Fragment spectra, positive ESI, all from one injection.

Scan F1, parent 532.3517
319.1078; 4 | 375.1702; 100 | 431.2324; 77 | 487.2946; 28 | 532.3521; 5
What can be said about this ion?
Tentative formulas, best first: C31H51NO4P+ (100% of fragment height). Losses from the precursor: C2H7N to 487.2946. tR 694 s.

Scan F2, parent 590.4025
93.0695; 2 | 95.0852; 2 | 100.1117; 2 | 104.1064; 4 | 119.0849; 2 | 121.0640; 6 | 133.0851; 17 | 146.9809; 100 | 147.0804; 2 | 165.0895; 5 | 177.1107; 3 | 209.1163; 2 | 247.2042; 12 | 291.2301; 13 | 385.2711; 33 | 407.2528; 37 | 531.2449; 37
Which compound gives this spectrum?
By mass alone: 133.0851 C6H13O3+, 121.0640 C8H9O+. Often a marker: 133.0851 (polyethylene glycol unit); isomers are possible. tR 735 s.

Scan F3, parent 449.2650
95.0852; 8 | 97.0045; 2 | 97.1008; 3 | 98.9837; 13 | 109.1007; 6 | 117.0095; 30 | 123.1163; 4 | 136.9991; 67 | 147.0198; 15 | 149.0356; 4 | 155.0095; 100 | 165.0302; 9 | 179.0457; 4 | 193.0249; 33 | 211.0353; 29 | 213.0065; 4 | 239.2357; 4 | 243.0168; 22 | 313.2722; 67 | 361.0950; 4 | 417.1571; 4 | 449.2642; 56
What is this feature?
By mass alone: 109.1007 C8H13+, 95.0852 C7H11+. tR 744 s.

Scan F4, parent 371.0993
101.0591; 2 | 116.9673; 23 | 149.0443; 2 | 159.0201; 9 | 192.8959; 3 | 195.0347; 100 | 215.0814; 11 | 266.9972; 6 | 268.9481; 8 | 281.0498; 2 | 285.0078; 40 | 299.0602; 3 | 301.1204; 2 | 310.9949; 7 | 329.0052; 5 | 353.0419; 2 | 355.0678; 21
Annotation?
Likely siloxane background ion. Estimated probability 0.95. tR 746 s.

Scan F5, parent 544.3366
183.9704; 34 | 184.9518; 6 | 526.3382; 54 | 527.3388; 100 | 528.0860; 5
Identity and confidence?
Ion formula C28H51NO7P+; adduct and structure open. This scan alone may not settle the call. tR 801 s.

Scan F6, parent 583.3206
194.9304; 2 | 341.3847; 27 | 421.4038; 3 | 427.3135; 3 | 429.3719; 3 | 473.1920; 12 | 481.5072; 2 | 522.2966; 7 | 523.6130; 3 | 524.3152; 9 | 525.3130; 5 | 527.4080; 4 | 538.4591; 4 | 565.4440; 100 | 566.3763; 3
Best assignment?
Best ion formula, uncertain: C32H48NaO8+. Much of the strong signal is not assigned to this ion. tR 808 s.

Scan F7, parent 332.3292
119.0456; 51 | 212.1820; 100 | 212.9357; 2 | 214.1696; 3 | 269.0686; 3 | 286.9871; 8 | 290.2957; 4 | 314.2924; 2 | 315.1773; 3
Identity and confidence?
Ion formula C23H42N+; adduct and structure open. This scan alone may not settle the call. Much of the strong signal is not assigned to this ion. tR 810 s.

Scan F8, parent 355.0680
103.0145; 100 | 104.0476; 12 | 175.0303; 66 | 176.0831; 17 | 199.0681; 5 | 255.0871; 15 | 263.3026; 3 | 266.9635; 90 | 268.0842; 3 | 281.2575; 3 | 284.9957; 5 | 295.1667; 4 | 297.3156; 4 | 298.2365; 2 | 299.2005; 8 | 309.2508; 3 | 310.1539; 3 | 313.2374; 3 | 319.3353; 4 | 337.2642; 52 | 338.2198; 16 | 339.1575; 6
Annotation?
Likely siloxane background ion. This scan alone may not settle the call. Estimated probability 0.93. tR 846 s.

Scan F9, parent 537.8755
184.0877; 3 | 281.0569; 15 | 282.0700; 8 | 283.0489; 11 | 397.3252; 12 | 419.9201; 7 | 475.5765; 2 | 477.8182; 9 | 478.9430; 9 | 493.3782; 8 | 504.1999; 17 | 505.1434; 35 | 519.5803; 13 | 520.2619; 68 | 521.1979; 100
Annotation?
Likely inorganic or metal-containing ion. This scan alone may not settle the call. Estimated probability 0.78. tR 856 s.

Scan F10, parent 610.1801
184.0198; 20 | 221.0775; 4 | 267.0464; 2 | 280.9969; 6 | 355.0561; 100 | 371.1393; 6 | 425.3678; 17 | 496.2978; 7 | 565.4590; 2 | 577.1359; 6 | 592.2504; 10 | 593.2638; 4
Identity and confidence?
Likely siloxane background ion. This scan alone may not settle the call. Estimated probability 0.93. tR 872 s.

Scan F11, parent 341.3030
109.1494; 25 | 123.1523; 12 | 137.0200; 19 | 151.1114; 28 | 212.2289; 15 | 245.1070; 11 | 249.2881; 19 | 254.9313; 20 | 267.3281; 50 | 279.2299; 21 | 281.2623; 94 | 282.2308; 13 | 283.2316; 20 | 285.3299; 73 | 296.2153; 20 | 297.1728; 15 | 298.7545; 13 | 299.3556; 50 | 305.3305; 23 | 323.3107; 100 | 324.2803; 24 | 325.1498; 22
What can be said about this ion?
Best ion formula, uncertain: C21H41O3+. Much of the strong signal is not assigned to this ion. tR 875 s.

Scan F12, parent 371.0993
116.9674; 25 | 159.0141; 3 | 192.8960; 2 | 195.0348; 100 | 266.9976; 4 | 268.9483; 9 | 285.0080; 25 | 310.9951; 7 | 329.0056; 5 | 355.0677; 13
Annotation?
Likely siloxane background ion. This scan alone may not settle the call. Estimated probability 0.93. tR 878 s.

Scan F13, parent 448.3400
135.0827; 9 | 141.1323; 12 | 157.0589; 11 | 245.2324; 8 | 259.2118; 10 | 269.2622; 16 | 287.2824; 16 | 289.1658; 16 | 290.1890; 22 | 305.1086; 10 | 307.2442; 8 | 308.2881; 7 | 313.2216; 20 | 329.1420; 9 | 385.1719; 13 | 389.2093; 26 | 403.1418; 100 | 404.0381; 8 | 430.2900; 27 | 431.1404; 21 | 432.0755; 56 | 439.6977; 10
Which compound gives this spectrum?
Best ion formula, uncertain: C27H46NO4+. Much of the strong signal is not assigned to this ion. tR 897 s.

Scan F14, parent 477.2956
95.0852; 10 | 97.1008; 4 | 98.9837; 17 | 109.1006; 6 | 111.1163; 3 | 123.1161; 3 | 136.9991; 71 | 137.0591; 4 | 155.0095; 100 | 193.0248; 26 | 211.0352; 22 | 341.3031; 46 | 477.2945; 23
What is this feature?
Tentative formulas, best first: C24H46O7P+ (98% of fragment height). By mass alone: 109.1006 C8H13+, 95.0852 C7H11+. tR 917 s.

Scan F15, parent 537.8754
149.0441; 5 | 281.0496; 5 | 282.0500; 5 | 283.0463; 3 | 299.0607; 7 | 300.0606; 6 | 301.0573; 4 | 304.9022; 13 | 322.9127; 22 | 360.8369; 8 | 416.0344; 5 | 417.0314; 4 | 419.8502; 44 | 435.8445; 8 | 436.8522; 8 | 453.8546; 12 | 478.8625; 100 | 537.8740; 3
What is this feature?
Likely inorganic or metal-containing ion. Estimated probability 0.80. tR 923 s.

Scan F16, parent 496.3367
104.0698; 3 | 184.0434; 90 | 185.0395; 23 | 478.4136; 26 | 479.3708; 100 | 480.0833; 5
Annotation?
Best ion formula, uncertain: C24H51NO7P+. Much of the strong signal is not assigned to this ion. tR 938 s.

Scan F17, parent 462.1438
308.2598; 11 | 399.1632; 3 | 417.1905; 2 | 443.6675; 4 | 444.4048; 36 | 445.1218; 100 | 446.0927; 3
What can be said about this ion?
Likely siloxane background ion. This scan alone may not settle the call. Estimated probability 0.93. tR 942 s.

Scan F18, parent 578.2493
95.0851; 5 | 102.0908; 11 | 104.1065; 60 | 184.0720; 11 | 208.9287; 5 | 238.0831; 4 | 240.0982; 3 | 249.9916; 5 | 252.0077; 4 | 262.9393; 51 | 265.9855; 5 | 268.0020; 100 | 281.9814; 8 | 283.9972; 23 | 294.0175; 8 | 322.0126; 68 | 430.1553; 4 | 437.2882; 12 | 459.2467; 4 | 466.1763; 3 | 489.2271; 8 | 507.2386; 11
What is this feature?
By mass alone: 104.1065 C5H14NO+, 102.0908 C5H12NO+. Often a marker: 104.1065 (choline); isomers are possible. tR 974 s.

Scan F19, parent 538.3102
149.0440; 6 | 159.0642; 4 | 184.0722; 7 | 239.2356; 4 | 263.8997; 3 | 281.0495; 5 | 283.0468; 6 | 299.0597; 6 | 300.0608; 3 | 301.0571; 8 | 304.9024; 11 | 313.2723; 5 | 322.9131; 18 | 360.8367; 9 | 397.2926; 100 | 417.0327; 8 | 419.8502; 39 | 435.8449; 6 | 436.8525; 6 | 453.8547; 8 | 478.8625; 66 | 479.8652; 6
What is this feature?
Best ion formula, uncertain: C25H49NO9P+. Much of the strong signal is not assigned to this ion. tR 989 s.

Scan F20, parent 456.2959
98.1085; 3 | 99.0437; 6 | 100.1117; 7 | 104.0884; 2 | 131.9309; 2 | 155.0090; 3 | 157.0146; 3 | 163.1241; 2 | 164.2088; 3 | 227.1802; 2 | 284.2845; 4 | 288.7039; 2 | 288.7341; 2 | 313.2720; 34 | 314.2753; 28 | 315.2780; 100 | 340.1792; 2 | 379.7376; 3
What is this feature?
Losses from the precursor: C2H8NO4P to 315.2780. By mass alone: 100.1117 C6H14N+, 99.0437 C5H7O2+. tR 998 s.

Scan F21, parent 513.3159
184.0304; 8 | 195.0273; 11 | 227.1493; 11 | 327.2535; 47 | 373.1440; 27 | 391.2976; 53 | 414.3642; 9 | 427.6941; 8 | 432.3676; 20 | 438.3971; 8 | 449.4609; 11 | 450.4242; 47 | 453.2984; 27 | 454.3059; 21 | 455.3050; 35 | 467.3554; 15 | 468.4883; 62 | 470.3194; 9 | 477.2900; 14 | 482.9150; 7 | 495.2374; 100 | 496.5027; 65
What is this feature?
Best ion formula, uncertain: C29H46NaO6+. Much of the strong signal is not assigned to this ion. tR 1036 s.

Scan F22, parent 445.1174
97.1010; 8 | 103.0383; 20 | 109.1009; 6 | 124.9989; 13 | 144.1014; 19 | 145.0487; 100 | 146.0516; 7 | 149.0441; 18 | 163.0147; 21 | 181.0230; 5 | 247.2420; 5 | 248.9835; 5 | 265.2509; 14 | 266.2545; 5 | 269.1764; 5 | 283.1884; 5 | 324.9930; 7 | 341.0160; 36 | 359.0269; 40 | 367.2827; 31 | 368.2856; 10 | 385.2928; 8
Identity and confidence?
Likely siloxane background ion. Estimated probability 0.95. tR 1060 s.

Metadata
Organism or sample type: Mus musculus
MS platform: LTQ Orbitrap Velos Pro
Sample metadata: method: lipidomics LC-MS/MS positive mode, LTQ Orbitrap Velos Pro; time: 7 days; material: lung
Study: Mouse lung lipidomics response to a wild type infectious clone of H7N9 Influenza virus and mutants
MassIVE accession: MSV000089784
